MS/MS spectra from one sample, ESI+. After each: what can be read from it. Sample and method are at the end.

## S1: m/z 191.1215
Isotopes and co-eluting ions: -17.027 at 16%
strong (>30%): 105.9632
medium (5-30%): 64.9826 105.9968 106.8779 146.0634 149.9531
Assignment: Likely inorganic or metal-containing ion. A better scan would help confirm this. Estimated probability 0.78. Observed at 661 s. Collision energy 30.

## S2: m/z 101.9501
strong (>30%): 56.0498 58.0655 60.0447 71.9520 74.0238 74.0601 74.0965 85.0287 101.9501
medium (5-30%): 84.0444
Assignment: No annotation. The spectrum may be mixed. Observed at 661 s. Collision energy 30.

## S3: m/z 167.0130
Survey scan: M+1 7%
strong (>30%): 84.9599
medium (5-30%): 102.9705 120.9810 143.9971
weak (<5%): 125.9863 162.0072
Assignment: Likely inorganic or metal-containing ion. Estimated probability 0.80. Observed at 661 s. Collision energy 30.

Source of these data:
Species: Arabidopsis thaliana
Acquired on: Thermo Q Exactive HF hybrid Orbitrap
Material: plant tissue
Method: HILIC amide, positive mode
Project: Arabidopsis Nit1 knockout metabolomics
